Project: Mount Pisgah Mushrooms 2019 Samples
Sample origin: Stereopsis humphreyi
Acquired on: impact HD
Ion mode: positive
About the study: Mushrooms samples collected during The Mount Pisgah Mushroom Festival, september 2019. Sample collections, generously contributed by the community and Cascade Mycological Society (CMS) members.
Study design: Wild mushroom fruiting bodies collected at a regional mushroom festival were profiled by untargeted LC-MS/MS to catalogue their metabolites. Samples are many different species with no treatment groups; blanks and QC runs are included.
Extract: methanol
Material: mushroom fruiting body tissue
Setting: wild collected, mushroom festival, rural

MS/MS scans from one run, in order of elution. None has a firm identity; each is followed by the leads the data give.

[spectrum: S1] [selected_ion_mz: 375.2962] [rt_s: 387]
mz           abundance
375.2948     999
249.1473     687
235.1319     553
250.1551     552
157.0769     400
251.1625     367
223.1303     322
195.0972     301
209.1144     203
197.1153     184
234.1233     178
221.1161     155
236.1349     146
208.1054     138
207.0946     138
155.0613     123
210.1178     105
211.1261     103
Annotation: Unknown.

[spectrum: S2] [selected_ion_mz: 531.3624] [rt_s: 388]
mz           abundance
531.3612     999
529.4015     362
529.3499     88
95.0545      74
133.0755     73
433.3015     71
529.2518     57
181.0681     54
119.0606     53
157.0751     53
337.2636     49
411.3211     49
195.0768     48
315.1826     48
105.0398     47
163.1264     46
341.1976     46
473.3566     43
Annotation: Fragments with one fitting formula: 133.0755 C8H9N2+, 119.0606 C7H7N2+.

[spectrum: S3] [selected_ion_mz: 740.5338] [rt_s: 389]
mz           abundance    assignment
542.4537     999
290.2336     706          C15H32NO4+
252.2159     593
560.4677     497          C35H62NO4+
543.4561     410
308.2476     333
512.4403     324          C38H56+•
303.2191     306          C19H29NO2+•
235.1902     224          C12H27O4+
524.4446     219
291.2192     188          C18H29NO2+•
599.5043     164          C39H67O4+
513.4437     146
561.4696     145
278.2358     144
544.4644     137          C39H60O+•
722.5222     129          C41H72NO9+ (H2O lost)
496.4500     128          C34H58NO+
Annotation: Likely formula C41H73NO10 ([M+H]+, ion C41H74NO10+).

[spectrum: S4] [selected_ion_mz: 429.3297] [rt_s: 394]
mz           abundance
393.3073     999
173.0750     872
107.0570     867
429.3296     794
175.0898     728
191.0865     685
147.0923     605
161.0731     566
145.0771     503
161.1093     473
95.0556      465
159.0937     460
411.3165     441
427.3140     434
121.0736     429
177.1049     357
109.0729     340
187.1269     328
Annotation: Precursor loses 2 H2O to 393.3073.

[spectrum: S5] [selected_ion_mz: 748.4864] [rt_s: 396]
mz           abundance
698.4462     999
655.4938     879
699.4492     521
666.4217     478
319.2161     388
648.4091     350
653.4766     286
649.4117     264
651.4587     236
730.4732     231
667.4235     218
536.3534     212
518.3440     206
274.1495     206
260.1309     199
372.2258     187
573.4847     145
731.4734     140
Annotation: Precursor loses H2O to 730.4732.

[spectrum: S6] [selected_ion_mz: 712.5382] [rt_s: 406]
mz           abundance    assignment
276.2545     999          C15H34NO3+
238.2000     464
496.4466     399
514.4574     318
262.2383     306          C14H32NO3+
277.2585     242
532.4683     198
334.2618     183
468.4524     166
484.4457     164
259.2271     155          C15H31O3+
497.4513     151
515.4636     151
294.2663     148
352.2766     137          C25H36O+•
252.2186     134
694.5244     103          C40H72NO8+ (H2O lost)
533.4727     95
Annotation: Probably HexCer 34:3;O3, C40H73NO9, as [M+H]+.

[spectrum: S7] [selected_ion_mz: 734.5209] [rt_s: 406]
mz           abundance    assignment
734.5204     999          C40H73NNaO9+ precursor
301.2027     139
473.2267     65
637.4838     53
575.4998     49           C35H68NaO4+
731.5001     44
303.2213     43
357.2336     41
731.4562     36
633.4502     34
302.2058     31
638.4854     30
619.4706     27
319.2152     27           C19H29NO3+•
732.4359     26
573.4928     20
154.9875     20
177.1039     19
Annotation: Probably HexCer 34:3;O3, C40H73NO9, as [M+Na]+. Another ion of the same compound would help confirm this.

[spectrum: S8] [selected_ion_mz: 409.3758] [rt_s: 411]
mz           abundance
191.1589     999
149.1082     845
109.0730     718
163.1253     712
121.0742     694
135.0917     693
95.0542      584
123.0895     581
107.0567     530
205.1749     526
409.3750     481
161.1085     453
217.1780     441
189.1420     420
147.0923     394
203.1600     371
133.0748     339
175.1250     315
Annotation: Fragments with one fitting formula: 135.0917 C8H11N2+.

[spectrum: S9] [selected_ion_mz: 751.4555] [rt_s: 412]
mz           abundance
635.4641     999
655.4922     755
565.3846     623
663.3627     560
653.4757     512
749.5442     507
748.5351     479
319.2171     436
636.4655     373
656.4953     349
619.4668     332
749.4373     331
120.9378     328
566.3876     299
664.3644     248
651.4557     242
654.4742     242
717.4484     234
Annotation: Ion formula probably C39H69NaO10P+. Another ion of the same compound would help confirm this.

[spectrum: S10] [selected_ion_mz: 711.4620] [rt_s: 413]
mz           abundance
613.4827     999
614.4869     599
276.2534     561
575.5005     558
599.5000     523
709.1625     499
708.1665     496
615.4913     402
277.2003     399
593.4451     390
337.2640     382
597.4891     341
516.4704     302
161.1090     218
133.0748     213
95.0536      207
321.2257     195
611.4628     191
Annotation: Precursor loses H3PO4 to 613.4827.

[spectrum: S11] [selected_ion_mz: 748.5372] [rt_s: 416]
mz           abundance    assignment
748.5369     999          C41H75NNaO9+ precursor
496.3221     8            C25H47NNaO7+
318.2303     6
Annotation: Tentatively the lipid HexCer 35:3;O3 (C41H75NO9, [M+Na]+). Another ion of the same compound would help confirm this.

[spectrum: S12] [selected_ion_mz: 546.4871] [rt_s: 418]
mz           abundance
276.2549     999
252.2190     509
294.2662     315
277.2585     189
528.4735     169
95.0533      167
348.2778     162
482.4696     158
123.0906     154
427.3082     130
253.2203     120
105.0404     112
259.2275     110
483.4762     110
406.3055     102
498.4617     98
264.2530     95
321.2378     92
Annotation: Precursor loses H2O to 528.4735, CH2O2 + H2O to 482.4696.

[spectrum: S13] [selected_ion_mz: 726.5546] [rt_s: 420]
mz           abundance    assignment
276.2546     999          C15H34NO3+
252.2163     484
528.4748     331
510.4654     307
277.2562     255
348.2799     200          C26H36+•
294.2649     165
366.2895     154
546.4850     153
259.2279     153          C15H31O3+
511.4653     150
529.4792     136
482.4692     135
498.4629     120
253.2202     109
627.4576     103
547.4873     95           C39H63O+
708.5435     95           C41H74NO8+ (H2O lost)
Annotation: Ion formula probably C41H76NO9+.

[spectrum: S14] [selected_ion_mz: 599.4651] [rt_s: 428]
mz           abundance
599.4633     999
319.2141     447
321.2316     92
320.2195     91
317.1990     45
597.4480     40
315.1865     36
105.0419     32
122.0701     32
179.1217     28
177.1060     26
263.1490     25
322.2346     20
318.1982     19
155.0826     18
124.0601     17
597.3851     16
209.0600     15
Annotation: Ranked ion formulas (unconfirmed): C33H63N2O7+ (77% of fragment height).

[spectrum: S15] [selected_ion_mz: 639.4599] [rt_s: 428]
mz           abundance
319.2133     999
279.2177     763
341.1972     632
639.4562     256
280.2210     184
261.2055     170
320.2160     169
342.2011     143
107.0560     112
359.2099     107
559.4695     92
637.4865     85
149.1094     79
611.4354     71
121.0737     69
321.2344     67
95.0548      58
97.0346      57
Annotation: No confident match or formula.

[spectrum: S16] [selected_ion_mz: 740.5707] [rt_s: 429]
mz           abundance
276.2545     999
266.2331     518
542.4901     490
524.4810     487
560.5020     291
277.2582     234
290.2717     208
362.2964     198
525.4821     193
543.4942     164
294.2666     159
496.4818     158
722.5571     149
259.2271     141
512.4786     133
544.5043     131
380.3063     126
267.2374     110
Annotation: Precursor loses H2O to 722.5571.

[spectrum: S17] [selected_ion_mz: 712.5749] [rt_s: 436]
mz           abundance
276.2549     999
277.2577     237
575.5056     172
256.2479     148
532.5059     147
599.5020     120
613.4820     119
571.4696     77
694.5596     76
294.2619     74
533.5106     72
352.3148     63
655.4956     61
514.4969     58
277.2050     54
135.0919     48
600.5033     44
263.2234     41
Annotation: Ion formula probably C41H78NO8+.

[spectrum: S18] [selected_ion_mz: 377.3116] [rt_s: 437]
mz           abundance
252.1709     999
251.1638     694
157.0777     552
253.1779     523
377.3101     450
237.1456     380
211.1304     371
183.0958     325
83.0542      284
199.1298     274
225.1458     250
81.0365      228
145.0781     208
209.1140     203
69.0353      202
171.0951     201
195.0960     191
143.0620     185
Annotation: No confident match or formula.

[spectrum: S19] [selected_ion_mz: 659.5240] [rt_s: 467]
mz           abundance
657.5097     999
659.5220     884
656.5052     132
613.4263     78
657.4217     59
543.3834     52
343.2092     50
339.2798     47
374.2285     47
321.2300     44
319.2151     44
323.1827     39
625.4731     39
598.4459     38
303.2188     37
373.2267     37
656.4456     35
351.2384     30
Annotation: Composition C39H72NaO6+; not identified further. A better scan would help confirm this.

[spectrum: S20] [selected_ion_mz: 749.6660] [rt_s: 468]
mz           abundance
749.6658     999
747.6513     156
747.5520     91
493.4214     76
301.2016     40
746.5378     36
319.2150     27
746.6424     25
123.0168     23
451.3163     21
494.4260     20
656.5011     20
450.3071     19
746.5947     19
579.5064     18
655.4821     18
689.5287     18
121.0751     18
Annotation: Ion formula probably C47H89O6+.

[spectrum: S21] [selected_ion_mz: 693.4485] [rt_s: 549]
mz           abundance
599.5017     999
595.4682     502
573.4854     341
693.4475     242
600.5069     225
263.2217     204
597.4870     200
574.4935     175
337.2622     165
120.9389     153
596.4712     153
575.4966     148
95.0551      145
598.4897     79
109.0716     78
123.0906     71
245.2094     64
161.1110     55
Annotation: Composition C37H67NaO8P+; not identified further.
